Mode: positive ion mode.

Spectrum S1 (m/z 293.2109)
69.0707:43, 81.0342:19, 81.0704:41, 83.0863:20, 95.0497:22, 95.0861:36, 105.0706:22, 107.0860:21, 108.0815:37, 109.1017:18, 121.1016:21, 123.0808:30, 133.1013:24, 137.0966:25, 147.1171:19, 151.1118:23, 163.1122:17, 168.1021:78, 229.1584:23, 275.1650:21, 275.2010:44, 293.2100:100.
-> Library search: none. No formula scored well. Losses from the precursor: H2O to 275.2010. By mass alone: 151.1118 C10H15O+, 137.0966 C9H13O+, 133.1013 C10H13+, 123.0808 C8H11O+, 105.0706 C8H9+, 95.0861 C7H11+, 95.0497 C6H7O+, 81.0704 C6H9+. Retention time: 3.4 min.

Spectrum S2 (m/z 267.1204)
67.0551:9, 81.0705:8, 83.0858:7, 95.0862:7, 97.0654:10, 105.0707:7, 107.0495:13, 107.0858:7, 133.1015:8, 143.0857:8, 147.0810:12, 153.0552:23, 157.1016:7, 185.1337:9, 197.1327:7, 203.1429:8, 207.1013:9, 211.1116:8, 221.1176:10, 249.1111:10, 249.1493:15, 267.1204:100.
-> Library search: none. No formula scored well. Losses from the precursor: H2O to 249.1111. By mass alone: 157.1016 C12H13+, 143.0857 C11H11+, 107.0858 C8H11+, 97.0654 C6H9O+, 95.0862 C7H11+, 83.0858 C6H11+, 81.0705 C6H9+. Retention time: 3.4 min.

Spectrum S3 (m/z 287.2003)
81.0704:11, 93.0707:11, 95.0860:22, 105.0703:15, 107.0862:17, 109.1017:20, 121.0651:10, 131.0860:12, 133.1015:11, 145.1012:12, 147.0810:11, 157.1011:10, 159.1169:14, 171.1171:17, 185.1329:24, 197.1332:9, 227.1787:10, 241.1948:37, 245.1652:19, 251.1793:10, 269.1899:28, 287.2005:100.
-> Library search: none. No formula scored well. Losses from the precursor: H2O to 269.1899, 2 H2O to 251.1793, CH2O2 to 241.1948. By mass alone: 171.1171 C13H15+, 159.1169 C12H15+, 145.1012 C11H13+, 131.0860 C10H11+, 109.1017 C8H13+, 107.0862 C8H11+, 105.0703 C8H9+, 95.0860 C7H11+. Retention time: 3.4 min.

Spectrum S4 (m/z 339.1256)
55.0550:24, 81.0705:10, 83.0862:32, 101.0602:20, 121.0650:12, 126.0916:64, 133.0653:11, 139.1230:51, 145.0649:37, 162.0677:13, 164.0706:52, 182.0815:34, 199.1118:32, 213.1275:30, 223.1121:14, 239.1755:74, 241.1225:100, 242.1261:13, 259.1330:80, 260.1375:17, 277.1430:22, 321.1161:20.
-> Best ion formula, uncertain: C17H23O5S+. This ion alone may not settle the call. (p = 0.55). Retention time: 3.5 min.

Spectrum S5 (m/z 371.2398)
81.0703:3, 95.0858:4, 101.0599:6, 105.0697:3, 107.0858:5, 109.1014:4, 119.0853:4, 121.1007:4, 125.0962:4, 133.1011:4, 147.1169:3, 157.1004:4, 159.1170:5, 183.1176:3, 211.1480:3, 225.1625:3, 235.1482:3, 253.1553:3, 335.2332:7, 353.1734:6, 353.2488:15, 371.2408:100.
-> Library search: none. No formula scored well. By mass alone: 159.1170 C12H15+, 133.1011 C10H13+, 125.0962 C8H13O+, 109.1014 C8H13+, 107.0858 C8H11+, 101.0599 C5H9O2+, 95.0858 C7H11+, 81.0703 C6H9+. Retention time: 3.5 min.

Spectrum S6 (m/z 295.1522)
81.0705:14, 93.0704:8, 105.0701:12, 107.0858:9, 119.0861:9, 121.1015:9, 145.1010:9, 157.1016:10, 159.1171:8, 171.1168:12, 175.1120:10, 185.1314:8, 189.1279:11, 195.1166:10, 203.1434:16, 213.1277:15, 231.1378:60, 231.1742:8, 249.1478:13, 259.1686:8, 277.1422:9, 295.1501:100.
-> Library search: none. No formula scored well. Losses from the precursor: H2O to 277.1422, CH2O2 to 249.1478, CH2O2 + H2O to 231.1378. By mass alone: 171.1168 C13H15+, 159.1171 C12H15+, 157.1016 C12H13+, 121.1015 C9H13+, 119.0861 C9H11+, 107.0858 C8H11+, 105.0701 C8H9+, 81.0705 C6H9+. Retention time: 3.5 min.

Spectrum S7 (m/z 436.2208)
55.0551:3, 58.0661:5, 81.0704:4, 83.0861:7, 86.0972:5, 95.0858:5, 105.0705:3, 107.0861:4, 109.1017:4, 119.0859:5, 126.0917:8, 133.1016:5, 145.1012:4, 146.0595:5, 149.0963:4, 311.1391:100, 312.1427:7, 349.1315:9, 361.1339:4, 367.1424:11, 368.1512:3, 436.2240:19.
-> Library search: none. No formula scored well. By mass alone: 133.1016 C10H13+, 126.0917 C7H12NO+, 95.0858 C7H11+, 83.0861 C6H11+. Retention time: 3.6 min.

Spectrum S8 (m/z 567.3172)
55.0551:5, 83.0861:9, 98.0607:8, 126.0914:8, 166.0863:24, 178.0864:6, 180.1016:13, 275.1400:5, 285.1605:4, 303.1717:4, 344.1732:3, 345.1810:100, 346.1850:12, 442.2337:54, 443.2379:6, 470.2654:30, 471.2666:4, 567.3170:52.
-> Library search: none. Ranked ion formulas (unconfirmed): C31H43N4O6+ 0.14. By mass alone: 126.0914 C7H12NO+, 98.0607 C5H8NO+, 83.0861 C6H11+. Retention time: 3.6 min.

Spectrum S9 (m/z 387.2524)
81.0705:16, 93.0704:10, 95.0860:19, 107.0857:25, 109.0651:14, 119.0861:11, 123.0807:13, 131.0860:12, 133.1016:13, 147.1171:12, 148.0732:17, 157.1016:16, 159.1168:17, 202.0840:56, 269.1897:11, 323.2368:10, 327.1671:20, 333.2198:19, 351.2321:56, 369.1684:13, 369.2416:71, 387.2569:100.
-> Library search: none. No formula scored well. Losses from the precursor: 2 H2O to 351.2321, CH2O2 + H2O to 323.2368. By mass alone: 159.1168 C12H15+, 157.1016 C12H13+, 133.1016 C10H13+, 123.0807 C8H11O+, 109.0651 C7H9O+, 107.0857 C8H11+, 95.0860 C7H11+, 81.0705 C6H9+. Retention time: 3.6 min.

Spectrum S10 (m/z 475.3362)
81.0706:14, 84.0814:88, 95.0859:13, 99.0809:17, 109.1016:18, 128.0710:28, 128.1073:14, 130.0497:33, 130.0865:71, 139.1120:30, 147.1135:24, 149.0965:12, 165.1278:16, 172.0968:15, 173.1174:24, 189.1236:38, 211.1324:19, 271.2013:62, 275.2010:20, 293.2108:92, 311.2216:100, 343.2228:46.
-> Best ion formula, uncertain: C24H47N2O7+. (p = 0.59). Retention time: 3.6 min.

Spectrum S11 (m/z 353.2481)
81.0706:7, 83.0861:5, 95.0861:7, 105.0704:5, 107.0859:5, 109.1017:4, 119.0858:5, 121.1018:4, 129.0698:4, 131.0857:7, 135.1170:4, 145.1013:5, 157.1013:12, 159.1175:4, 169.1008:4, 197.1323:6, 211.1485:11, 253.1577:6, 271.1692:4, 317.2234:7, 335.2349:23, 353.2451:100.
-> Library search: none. No formula scored well. By mass alone: 157.1013 C12H13+, 145.1013 C11H13+, 131.0857 C10H11+, 119.0858 C9H11+, 107.0859 C8H11+, 105.0704 C8H9+, 95.0861 C7H11+, 83.0861 C6H11+. Retention time: 3.6 min.

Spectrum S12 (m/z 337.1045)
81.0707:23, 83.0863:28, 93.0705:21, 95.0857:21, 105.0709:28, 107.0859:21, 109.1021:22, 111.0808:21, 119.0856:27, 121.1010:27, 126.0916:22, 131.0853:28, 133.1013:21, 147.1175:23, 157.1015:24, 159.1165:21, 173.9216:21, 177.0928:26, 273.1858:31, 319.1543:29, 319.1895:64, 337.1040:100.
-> Ion formula C18H18NaO5+; adduct and structure open. This ion alone may not settle the call. (p = 0.98). Retention time: 3.6 min.

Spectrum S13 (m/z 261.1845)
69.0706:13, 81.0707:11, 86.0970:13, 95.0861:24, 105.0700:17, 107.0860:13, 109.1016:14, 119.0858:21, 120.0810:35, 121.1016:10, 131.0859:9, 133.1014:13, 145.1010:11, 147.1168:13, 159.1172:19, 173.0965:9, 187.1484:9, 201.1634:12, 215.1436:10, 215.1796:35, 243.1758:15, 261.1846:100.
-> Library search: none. No formula scored well. Losses from the precursor: H2O to 243.1758, CH2O2 to 215.1796, C2H6O to 215.1436, C2H4O2 to 201.1634. By mass alone: 159.1172 C12H15+, 147.1168 C11H15+, 133.1014 C10H13+, 119.0858 C9H11+, 109.1016 C8H13+, 107.0860 C8H11+, 105.0700 C8H9+, 95.0861 C7H11+. Retention time: 3.6 min.

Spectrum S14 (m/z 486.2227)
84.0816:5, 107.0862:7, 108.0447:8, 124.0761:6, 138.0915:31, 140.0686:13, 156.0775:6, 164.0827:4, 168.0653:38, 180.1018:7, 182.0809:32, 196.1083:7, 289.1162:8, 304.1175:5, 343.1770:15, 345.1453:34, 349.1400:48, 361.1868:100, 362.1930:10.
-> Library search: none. No formula scored well. By mass alone: 156.0775 C6H10N3O2+, 138.0915 C8H12NO+, 124.0761 C7H10NO+, 108.0447 C6H6NO+, 107.0862 C8H11+. Retention time: 3.6 min.

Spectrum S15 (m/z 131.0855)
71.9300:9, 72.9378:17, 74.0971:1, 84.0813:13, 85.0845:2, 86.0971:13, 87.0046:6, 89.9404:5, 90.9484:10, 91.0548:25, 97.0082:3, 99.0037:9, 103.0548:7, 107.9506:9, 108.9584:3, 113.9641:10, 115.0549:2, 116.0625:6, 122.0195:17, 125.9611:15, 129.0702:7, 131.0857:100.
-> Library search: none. No formula scored well. Losses from the precursor: C2H4 to 103.0548. By mass alone: 129.0702 C10H9+, 115.0549 C9H7+, 103.0548 C8H7+, 91.0548 C7H7+. Often a marker: 91.0548 (benzyl or tropylium); isomers are possible. Retention time: 3.6 min.

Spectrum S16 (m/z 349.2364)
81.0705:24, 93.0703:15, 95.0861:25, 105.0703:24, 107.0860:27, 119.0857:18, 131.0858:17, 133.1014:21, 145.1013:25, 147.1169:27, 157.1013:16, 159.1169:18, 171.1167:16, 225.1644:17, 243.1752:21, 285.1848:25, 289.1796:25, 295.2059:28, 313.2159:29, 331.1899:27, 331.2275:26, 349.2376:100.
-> Ion formula C21H33O4+; adduct and structure open. (p = 1.00). Retention time: 3.6 min.

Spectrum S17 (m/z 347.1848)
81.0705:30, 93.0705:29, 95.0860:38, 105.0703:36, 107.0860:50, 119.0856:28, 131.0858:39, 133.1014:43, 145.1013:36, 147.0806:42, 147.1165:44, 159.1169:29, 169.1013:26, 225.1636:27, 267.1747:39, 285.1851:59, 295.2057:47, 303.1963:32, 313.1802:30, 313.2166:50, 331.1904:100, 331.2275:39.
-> Ion formula C20H27O5+; adduct and structure open. (p = 0.92). Retention time: 3.6 min.

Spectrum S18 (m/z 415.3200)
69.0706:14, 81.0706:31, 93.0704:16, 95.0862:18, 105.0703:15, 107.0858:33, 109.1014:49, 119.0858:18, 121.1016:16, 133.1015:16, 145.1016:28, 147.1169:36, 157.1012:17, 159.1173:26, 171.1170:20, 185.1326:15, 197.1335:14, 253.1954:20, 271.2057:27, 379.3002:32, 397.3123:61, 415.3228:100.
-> Ion formula C27H43O3+; adduct and structure open. (p = 1.00). Retention time: 3.6 min.

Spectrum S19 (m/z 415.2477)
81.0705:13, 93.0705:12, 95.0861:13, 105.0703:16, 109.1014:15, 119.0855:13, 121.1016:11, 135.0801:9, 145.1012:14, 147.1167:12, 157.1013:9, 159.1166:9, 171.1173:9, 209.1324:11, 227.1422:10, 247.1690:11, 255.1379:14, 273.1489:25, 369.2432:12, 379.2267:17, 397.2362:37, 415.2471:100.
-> Ion formula C25H35O5+; adduct and structure open. (p = 0.98). Retention time: 3.7 min.

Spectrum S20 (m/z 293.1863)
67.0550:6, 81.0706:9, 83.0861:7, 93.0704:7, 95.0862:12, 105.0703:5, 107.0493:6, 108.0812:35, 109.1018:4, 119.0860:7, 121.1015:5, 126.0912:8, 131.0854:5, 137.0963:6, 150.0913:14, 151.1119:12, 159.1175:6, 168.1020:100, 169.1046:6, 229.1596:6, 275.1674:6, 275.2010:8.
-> Ion formula C16H25N2O3+; adduct and structure open. This scan alone may not settle the call. (p = 0.94). Retention time: 3.7 min.

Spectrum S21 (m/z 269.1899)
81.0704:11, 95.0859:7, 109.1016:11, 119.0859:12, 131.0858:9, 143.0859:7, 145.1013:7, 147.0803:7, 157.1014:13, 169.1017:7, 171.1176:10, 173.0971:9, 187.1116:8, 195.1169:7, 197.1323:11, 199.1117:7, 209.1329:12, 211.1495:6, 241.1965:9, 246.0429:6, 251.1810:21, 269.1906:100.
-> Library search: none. No formula scored well. Losses from the precursor: H2O to 251.1810, CO to 241.1965. By mass alone: 171.1176 C13H15+, 169.1017 C13H13+, 157.1014 C12H13+, 131.0858 C10H11+, 119.0859 C9H11+, 109.1016 C8H13+, 95.0859 C7H11+, 81.0704 C6H9+. Retention time: 3.7 min.

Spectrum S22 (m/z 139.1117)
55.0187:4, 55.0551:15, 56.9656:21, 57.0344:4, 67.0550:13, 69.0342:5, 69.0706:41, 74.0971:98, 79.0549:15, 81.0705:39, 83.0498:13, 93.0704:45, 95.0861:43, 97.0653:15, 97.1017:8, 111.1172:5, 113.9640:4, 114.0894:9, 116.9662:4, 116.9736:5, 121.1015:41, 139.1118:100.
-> Ion formula C9H15O+; adduct and structure open. (p = 1.00). Retention time: 3.7 min.

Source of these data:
Species: Rattus norvegicus
Acquired on: Q Exactive
Study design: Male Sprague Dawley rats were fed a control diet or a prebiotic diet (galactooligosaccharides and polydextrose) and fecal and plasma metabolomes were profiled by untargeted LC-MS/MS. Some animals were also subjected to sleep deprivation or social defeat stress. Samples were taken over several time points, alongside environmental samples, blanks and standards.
Extract: methanol-water methanol-water (1:1)
Latitude and longitude as deposited: 42.06 N, 87.67 W
Method: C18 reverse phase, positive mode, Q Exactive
Material: feces
Time: time point 2
Treatment: control diet
Strain: Sprague Dawley
Study: ONR Primary - Stool and Plasma
